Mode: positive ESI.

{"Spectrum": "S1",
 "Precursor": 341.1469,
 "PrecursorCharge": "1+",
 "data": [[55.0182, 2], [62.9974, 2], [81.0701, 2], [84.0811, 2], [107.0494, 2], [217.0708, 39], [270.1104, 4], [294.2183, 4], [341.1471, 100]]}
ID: Ion formula probably C17H22N2NaO4+. Observed at 3.5 min.
Peak formulas, by exact mass: 55.0182 C3H3O+ | 81.0701 C6H9+ | 84.0811 C5H10N+ | 107.0494 C7H7O+ | 217.0708 C10H12NNaO3+• | 270.1104 C14H17NNaO3+ (loss of C3H5NO) | 341.1471 precursor

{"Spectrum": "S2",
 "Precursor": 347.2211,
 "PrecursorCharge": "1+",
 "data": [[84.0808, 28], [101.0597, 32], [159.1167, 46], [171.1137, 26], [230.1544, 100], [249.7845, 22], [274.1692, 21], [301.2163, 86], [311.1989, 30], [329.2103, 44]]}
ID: Neutral losses: H2O to 329.2103, CH2O2 to 301.2163. Fragments with one fitting formula: 159.1167 C12H15+, 101.0597 C5H9O2+, 84.0808 C5H10N+. Observed at 3.5 min.

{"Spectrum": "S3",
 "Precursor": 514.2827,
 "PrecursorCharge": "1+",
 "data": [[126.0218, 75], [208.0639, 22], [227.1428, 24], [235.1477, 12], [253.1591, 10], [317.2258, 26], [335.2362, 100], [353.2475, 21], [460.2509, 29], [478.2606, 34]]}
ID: Tentatively 7-oxo-taurodeoxycholate, CC(CCC(=O)NCCS(=O)(=O)O)C1CCC2C3C(=O)CC4CC(O)CCC4(C)C3CC(O)C12C (C26H43NO7S, [M+H]+). Likely class: Steroids and steroid derivatives. Observed at 3.5 min.
Peak formulas, by exact mass: 126.0218 C2H8NO3S+ | 208.0639 C7H14NO4S+ | 227.1428 C16H19O+ | 235.1477 C18H19+ | 253.1591 C18H21O+ | 317.2258 C24H29+ (loss of C2H15NO7S) | 335.2362 C24H31O+ (loss of C2H13NO6S) | 353.2475 C24H33O2+ (loss of C2H11NO5S) | 460.2509 C26H38NO4S+ (loss of 3 H2O) | 478.2606 C26H40NO5S+ (loss of 2 H2O)
Candidates for C26H43NO7S [M+H]+, with the chance of each: 7-oxo-taurodeoxycholate, CC(CCC(=O)NCCS(=O)(=O)O)C1CCC2C3C(=O)CC4CC(O)CCC4(C)C3CC(O)C12C: 0.52 | something else: 0.48

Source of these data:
Source: Mus musculus
Acquired on: Q Exactive
Sample: strain: C57BL/6N; material: stool; treatment: MV; latitude and longitude as deposited: 42.06 N, 87.67 W; sleep: ad libitum; time: pre sleep deprivation; extract: methanol-water (1:1); method: C18 reverse phase, positive mode, Q Exactive
Dataset: ONR Primary - Stool
